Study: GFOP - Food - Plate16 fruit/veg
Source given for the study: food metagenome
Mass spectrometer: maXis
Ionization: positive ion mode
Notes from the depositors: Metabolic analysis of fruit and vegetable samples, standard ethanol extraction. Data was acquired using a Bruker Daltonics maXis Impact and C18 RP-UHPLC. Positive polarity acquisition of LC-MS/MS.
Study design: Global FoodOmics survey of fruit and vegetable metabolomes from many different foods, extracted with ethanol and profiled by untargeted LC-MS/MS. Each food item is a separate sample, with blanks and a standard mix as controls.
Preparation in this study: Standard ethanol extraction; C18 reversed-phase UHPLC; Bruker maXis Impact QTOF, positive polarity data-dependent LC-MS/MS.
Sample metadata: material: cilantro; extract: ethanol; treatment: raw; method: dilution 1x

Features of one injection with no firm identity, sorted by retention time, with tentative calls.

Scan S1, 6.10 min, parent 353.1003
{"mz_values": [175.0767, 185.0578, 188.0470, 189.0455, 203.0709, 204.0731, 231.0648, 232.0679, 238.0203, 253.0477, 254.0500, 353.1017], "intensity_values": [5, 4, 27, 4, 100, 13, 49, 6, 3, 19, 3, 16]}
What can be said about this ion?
The ion is C18H18NaO6+. Another ion of the same compound would help confirm this.

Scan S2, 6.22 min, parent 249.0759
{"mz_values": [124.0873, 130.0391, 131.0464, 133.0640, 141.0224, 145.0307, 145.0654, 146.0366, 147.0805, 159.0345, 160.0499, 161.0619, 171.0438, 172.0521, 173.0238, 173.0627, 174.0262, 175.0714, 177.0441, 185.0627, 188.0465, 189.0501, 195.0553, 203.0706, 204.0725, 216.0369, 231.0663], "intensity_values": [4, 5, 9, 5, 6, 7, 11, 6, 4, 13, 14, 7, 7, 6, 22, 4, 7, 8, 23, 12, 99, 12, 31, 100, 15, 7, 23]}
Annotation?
Mass differences fit CH2O2 to 203.0706. Low-mass fragments fit 130.0391 C7H4N3+. Formula: undetermined. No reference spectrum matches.

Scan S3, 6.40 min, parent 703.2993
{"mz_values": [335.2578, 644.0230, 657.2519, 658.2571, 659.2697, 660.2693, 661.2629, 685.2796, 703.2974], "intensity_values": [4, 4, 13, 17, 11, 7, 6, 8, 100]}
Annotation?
Formula: undetermined. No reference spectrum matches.

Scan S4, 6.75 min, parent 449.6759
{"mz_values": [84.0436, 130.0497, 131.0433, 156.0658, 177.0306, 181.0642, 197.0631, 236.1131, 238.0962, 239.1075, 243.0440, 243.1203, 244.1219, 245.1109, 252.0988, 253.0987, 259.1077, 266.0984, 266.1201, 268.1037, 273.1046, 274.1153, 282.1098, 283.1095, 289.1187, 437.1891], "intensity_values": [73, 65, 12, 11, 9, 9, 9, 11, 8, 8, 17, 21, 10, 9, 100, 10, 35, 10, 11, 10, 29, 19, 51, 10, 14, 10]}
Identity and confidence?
Low-mass fragments fit 156.0658 C7H10NO3+, 130.0497 C5H8NO3+, 84.0436 C4H6NO+. Often a marker: 84.0436 (glutamate or glutamine fragment); isomers are possible. Formula: undetermined. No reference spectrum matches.

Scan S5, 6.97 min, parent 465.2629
{"mz_values": [97.1016, 98.9838, 111.1139, 149.1330, 155.0094, 237.2188, 311.2574, 312.2578, 447.2513], "intensity_values": [6, 19, 6, 6, 100, 5, 55, 8, 10], "ion": ["C7H13+", "H4O4P+", "", "C11H17+", "C3H8O5P+", "", "C19H35O3+", "", "C22H40O7P+ loss of H2O"]}
Identity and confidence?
A weak lead: LPG 16:1, C22H43O9P, [M+H-H2O]+.

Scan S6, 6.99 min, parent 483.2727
{"mz_values": [97.1006, 98.9833, 135.1185, 155.0101, 173.0215, 237.2223, 247.0572, 311.2582, 312.2634, 313.2731], "intensity_values": [7, 9, 5, 26, 6, 5, 4, 100, 24, 16], "ion": ["C7H13+", "H4O4P+", "", "C3H8O5P+", "C3H10O6P+", "", "", "C19H35O3+", "", "C19H37O3+"]}
Annotation?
A weak lead: LPG 16:1, C22H43O9P, [M+H]+.

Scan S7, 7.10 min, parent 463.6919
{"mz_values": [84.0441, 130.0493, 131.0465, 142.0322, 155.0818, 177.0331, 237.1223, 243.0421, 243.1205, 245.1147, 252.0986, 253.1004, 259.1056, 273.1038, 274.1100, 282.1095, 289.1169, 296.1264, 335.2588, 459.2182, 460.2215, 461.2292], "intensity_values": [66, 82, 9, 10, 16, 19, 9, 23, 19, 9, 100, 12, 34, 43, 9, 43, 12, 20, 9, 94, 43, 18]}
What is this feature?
Low-mass fragments fit 130.0493 C5H8NO3+, 84.0441 C4H6NO+. Often a marker: 84.0441 (glutamate or glutamine fragment); isomers are possible. Formula: undetermined. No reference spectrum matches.

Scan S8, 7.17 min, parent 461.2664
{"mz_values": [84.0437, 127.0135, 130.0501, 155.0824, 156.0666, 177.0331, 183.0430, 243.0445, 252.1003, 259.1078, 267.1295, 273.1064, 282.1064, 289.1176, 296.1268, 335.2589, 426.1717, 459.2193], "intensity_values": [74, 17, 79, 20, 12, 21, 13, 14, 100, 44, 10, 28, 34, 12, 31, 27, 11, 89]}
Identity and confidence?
The ion is C23H42O7P+. A better scan would help confirm this. Some main peaks are unassigned, so the spectrum may be mixed.

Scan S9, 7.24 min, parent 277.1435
{"mz_values": [145.0644, 149.0602, 173.0598, 175.0763, 177.0546, 191.0698, 203.0695, 204.0760, 221.0811, 222.0842], "intensity_values": [7, 3, 24, 11, 4, 11, 47, 6, 100, 10], "ion": ["C10H9O+", "", "C11H9O2+", "", "C10H9O3+", "C11H11O3+ loss of C5H10O", "C12H11O3+ loss of C4H10O", "", "C12H13O4+ loss of C4H8", ""]}
What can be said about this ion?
Likely formula C16H20O4 ([M+H]+, ion C16H21O4+).
Chance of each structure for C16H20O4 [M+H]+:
COc1cc2c(c(O)c1CC=C(C)C)C(=O)OC(C)C2 (in silico) (0.13)
other (0.87)

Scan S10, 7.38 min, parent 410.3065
{"mz_values": [168.0820, 310.2536, 311.2559, 312.2600, 408.2493, 410.3061], "intensity_values": [2, 36, 11, 1, 2, 100], "ion": ["", "C22H32N+", "", "", "", "C27H40NO2+ (precursor)"]}
Identity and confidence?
Tentative composition C27H40NO2+.
Chance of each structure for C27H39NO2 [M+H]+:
tert-butyl 3-tetradeca-2,3-dienylindole-1-carboxylate, CCCCCCCCCCC=C=CCc1cn(C(=O)OC(C)(C)C)c2ccccc12 (0.16)
other (0.84)

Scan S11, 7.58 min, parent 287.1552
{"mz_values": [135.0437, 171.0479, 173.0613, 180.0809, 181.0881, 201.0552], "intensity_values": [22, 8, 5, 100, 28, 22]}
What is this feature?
Tentative formulas, best first: C20H19N2+ (51% of fragment height). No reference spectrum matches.

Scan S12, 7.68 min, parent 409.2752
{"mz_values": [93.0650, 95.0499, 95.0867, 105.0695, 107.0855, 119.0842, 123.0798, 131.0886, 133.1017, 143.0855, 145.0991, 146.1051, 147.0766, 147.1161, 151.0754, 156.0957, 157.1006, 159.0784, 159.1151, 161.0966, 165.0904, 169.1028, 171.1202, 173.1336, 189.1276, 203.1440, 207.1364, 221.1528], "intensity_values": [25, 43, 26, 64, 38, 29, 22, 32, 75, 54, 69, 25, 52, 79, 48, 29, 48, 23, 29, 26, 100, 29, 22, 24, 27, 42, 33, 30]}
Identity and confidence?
Low-mass fragments fit 157.1006 C12H13+, 151.0754 C9H11O2+, 147.1161 C11H15+, 143.0855 C11H11+, 107.0855 C8H11+, 105.0695 C8H9+. Formula: undetermined. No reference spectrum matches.

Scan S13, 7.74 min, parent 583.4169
{"mz_values": [119.0840, 121.0996, 131.0852, 133.0907, 135.1163, 145.1007, 147.1152, 151.0755, 157.1000, 159.1187, 165.0916, 171.1154, 173.1318, 175.1455, 185.1290, 197.1319, 199.1487, 201.1625, 203.1436, 207.1376, 209.1329, 221.1542, 223.1454, 364.2410, 425.3056, 491.3528, 492.3538, 583.4158], "intensity_values": [13, 12, 8, 8, 11, 14, 10, 10, 13, 12, 24, 10, 8, 18, 9, 9, 10, 8, 13, 10, 11, 31, 9, 8, 9, 100, 47, 78], "ion": ["", "", "C10H11+", "", "C10H15+", "C11H13+", "", "C9H11O2+", "C12H13+", "", "C10H13O2+", "C13H15+", "C13H17+", "", "", "C15H17+", "", "C15H21+", "", "C13H19O2+", "C16H17+", "", "", "", "C28H41O3+", "C33H47O3+ loss of C7H8", "", "C40H55O3+ (precursor)"]}
Which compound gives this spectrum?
Tentative composition C40H55O3+. The call may need more than this one scan.

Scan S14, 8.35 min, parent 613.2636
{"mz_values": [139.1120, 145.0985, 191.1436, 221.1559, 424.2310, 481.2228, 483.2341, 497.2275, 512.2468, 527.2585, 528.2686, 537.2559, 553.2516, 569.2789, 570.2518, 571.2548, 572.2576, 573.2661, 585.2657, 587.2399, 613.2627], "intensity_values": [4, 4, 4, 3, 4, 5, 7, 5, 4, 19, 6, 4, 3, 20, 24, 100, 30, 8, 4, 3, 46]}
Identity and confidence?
Tentative formulas, best first: C27H42N4O10P+ (83% of fragment height). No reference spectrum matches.

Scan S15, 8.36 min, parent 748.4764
{"mz_values": [109.1018, 137.0588, 147.1120, 179.1068, 231.1733, 249.1847, 277.1810, 278.1831, 295.1933, 296.1974, 313.2753, 320.2235, 337.1056, 351.2144, 352.2162, 575.5024, 589.4465, 590.4523, 591.4539, 607.4565, 608.4552, 730.4617, 731.4803, 748.4783], "intensity_values": [3, 16, 3, 3, 11, 18, 100, 28, 4, 4, 19, 7, 5, 14, 3, 9, 87, 34, 8, 30, 9, 10, 5, 5], "ion": ["", "C8H9O2+", "", "", "C16H23O+", "C16H25O2+", "C20H23N+•", "", "", "C13H31NO4P+", "C22H35N+•", "", "C20H17O5+", "C20H31O5+", "", "C37H67O4+", "C36H61O6+", "", "", "C36H63O7+", "", "C38H69NO10P+ loss of H2O", "", "C38H71NO11P+ (precursor)"]}
Which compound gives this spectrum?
Tentative composition C38H71NO11P+.

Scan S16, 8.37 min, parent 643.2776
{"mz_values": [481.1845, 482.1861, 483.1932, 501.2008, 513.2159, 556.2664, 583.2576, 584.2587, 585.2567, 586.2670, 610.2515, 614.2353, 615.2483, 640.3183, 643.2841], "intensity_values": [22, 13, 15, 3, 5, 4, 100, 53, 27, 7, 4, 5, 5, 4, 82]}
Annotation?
Formula: undetermined. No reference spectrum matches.

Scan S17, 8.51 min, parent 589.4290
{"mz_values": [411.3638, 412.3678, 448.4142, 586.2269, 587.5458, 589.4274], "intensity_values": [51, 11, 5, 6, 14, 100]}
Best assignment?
Tentative composition C30H62NaO9+. Another ion of the same compound would help confirm this.

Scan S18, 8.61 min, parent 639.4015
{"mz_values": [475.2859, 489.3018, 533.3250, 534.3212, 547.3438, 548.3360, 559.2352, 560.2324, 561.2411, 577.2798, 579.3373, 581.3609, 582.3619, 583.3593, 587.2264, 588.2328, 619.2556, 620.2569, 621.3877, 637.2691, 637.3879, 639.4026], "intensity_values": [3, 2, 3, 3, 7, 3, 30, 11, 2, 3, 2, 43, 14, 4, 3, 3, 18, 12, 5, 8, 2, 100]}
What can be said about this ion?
Tentative composition C40H56NaO5+. Another ion of the same compound would help confirm this.

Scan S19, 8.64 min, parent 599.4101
{"mz_values": [121.1012, 123.0801, 133.1007, 145.1008, 147.0793, 147.1167, 151.0753, 157.1008, 165.0903, 167.1076, 171.1168, 175.1465, 181.1224, 183.1184, 185.1317, 197.1312, 203.1433, 209.1318, 211.1478, 221.1541, 222.1558, 223.1458, 233.1541, 247.1676, 299.2024, 313.2212, 352.2392, 599.4073], "intensity_values": [18, 12, 13, 33, 21, 13, 12, 24, 53, 16, 12, 11, 12, 11, 15, 12, 29, 17, 14, 100, 17, 15, 15, 16, 14, 13, 11, 21], "ion": ["C9H13+", "C8H11O+", "C10H13+", "C11H13+", "C10H11O+", "C11H15+", "C9H11O2+", "C12H13+", "C10H13O2+", "", "C13H15+", "", "C11H17O2+", "", "C14H17+", "C15H17+", "C14H19O+", "C16H17+", "C16H19+", "", "", "", "C15H21O2+", "C16H23O2+", "", "", "C24H32O2+•", "C40H55O4+ (precursor)"]}
What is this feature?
Tentative composition C40H55O4+.
